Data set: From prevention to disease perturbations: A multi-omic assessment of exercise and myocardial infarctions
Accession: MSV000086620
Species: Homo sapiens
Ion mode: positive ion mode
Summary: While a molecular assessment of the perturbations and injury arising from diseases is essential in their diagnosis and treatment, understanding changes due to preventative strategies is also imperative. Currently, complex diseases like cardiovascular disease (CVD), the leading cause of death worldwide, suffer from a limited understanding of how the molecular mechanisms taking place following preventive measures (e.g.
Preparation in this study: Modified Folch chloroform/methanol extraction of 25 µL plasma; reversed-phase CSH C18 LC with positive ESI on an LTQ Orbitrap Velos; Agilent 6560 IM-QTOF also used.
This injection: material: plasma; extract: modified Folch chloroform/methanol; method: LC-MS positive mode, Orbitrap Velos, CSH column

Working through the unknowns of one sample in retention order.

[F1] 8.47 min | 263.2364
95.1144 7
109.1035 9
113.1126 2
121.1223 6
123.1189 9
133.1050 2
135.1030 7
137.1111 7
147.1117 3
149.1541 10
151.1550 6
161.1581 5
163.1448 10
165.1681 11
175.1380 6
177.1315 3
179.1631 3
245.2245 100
Likely formula C18H30O ([M+H]+, ion C18H31O+).

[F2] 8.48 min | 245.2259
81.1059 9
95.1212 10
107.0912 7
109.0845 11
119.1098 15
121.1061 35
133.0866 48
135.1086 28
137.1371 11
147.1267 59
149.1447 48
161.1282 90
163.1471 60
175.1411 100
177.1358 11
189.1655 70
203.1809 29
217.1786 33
Ion formula C18H29+; adduct and structure open. May be an in-source fragment. Some main peaks are unassigned, so the spectrum may be mixed.

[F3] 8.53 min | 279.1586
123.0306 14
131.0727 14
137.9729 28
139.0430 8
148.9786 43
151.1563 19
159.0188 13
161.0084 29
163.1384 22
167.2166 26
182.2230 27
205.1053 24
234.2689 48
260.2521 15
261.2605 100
Ion formula C16H23O4+; adduct and structure open. A better scan would help confirm this. Some main peaks are unassigned, so the spectrum may be mixed.

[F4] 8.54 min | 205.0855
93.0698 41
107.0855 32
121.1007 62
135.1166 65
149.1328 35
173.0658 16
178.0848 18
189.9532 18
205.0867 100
Ion formula C12H13O3+; adduct and structure open.

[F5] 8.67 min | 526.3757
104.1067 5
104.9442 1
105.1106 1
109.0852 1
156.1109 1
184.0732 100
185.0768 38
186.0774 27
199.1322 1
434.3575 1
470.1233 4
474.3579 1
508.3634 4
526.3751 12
Best ion formula, uncertain: C26H55NO7P+. The selected precursor is its M+2 isotope peak.

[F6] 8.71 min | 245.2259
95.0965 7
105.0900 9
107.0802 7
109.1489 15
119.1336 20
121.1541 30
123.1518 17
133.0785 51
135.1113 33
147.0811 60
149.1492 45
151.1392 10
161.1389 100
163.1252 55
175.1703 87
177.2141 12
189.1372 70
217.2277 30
Ion formula C18H29+; adduct and structure open. May be an in-source fragment. Some main peaks are unassigned, so the spectrum may be mixed.

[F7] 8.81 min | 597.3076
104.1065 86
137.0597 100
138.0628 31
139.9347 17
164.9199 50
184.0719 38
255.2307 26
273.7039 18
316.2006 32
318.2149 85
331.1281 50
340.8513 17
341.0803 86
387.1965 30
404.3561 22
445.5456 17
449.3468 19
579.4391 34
By mass alone: 137.0597 C8H9O2+, 104.1065 C5H14NO+. Possible markers: 104.1065 (choline).

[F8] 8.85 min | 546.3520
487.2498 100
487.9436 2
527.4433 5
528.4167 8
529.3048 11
Ion formula C26H54NNaO7P+; adduct and structure open. A better scan would help confirm this. Some main peaks are unassigned, so the spectrum may be mixed.

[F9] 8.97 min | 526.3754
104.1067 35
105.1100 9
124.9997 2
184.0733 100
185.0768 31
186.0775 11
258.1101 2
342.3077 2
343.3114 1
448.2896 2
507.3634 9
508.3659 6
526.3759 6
Best ion formula, uncertain: C26H55NO7P+. The selected precursor is its M+2 isotope peak.

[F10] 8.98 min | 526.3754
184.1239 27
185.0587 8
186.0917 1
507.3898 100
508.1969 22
Best ion formula, uncertain: C26H55NO7P+. The selected precursor is its M+2 isotope peak.

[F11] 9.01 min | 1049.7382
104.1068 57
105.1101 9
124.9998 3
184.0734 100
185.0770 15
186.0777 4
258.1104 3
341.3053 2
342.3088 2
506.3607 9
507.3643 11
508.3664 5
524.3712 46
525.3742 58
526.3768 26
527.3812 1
Ion formula C52H109N2O14P2+; adduct and structure open. The selected precursor is its M+2 isotope peak.

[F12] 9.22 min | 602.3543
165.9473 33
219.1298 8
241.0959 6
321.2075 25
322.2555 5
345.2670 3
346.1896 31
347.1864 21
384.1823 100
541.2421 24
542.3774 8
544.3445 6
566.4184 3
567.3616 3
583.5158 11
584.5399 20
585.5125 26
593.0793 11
Ion formula C34H49N3NaO5+; adduct and structure open. A better scan would help confirm this.

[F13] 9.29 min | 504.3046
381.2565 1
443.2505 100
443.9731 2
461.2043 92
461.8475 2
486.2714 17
Ion formula C23H48NNaO7P+; adduct and structure open. A better scan would help confirm this.

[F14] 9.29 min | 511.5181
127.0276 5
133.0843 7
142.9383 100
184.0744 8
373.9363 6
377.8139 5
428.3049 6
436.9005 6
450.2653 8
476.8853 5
Best ion formula, uncertain: C32H67N2O2+. A better scan would help confirm this. Some main peaks are unassigned, so the spectrum may be mixed.

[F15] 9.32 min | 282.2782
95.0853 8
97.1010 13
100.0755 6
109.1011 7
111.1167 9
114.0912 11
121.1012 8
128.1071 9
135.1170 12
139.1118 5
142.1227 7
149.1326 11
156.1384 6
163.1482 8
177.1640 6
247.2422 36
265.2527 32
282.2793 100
Tentatively the lipid FA 18:1 amide (C18H35NO, [M+H]+).
Annotated peaks: m/z 282.2793 C18H36NO+ (precursor); m/z 265.2527 C18H33O+; m/z 247.2422 C18H31+; m/z 156.1384 C9H18NO+; m/z 149.1326 C11H17+; m/z 142.1227 C8H16NO+; m/z 139.1118 C9H15O+; m/z 135.1170 C10H15+; m/z 128.1071 C7H14NO+; m/z 121.1012 C9H13+; m/z 114.0912 C6H12NO+; m/z 111.1167 C8H15+; m/z 109.1011 C8H13+; m/z 100.0755 C5H10NO+; m/z 97.1010 C7H13+; m/z 95.0853 C7H11+

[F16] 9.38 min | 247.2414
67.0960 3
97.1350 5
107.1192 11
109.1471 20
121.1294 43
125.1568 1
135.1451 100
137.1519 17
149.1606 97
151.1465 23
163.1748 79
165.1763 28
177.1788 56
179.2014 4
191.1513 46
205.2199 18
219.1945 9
Best ion formula, uncertain: C18H31+. A better scan would help confirm this. Some main peaks are unassigned, so the spectrum may be mixed.

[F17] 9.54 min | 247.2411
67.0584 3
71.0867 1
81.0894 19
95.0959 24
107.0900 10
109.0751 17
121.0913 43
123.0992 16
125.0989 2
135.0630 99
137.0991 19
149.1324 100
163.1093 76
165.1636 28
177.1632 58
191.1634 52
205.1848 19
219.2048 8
Best ion formula, uncertain: C18H31+. May be an in-source fragment. Some main peaks are unassigned, so the spectrum may be mixed.

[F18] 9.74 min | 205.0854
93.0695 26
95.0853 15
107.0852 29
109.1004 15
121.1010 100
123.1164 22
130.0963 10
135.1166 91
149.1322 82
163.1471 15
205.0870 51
Ion formula C12H13O3+; adduct and structure open.

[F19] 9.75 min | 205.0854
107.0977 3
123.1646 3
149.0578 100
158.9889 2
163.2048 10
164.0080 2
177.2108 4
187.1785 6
Best ion formula, uncertain: C12H13O3+. Some main peaks are unassigned, so the spectrum may be mixed.

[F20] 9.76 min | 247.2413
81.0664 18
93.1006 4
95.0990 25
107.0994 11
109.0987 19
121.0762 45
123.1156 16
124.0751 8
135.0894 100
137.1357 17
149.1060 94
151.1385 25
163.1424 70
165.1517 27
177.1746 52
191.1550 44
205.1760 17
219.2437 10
Ion formula C18H31+; adduct and structure open. A better scan would help confirm this. Some main peaks are unassigned, so the spectrum may be mixed.

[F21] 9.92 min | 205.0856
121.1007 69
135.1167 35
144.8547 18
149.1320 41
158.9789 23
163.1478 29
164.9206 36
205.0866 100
Ion formula C12H13O3+; adduct and structure open. A better scan would help confirm this.

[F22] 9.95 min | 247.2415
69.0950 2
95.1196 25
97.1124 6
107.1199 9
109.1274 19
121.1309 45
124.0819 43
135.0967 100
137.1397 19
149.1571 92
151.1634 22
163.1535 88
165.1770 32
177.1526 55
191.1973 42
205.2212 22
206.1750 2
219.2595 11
Best ion formula, uncertain: C18H31+. A better scan would help confirm this. Some main peaks are unassigned, so the spectrum may be mixed.

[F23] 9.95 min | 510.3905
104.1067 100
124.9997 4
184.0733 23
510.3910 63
Probably LPC O-18:0, C26H56NO6P, as [M+H]+.
Annotated peaks: m/z 510.3910 C26H57NO6P+ (precursor); m/z 184.0733 C5H15NO4P+; m/z 104.1067 C5H14NO+

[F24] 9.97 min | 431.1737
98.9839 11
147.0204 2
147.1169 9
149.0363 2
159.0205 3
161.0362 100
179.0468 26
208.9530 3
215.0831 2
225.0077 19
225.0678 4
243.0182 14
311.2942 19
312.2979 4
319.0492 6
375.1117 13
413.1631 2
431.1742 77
Best ion formula, uncertain: C20H33O6P2+.
Chance of each structure for C20H32O6P2 [M+H]+: COP1OCC2(CO1)COP(Oc1ccc(C(C)(C)C)cc1C(C)(C)C)OC2 (in silico), p=0.18; other, p=0.82
Annotated peaks: m/z 431.1742 C20H33O6P2+ (precursor); m/z 375.1117 C16H25O6P2+; m/z 319.0492 C12H17O6P2+; m/z 243.0182 C6H13O6P2+; m/z 225.0077 C6H11O5P2+; m/z 161.0362 C6H10O3P+; m/z 147.1169 C11H15+

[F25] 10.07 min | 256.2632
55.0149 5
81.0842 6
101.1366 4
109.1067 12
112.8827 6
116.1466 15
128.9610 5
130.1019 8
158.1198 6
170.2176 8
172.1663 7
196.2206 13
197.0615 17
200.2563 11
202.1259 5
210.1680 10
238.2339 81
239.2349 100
Best ion formula, uncertain: C16H34NO+. A better scan would help confirm this.
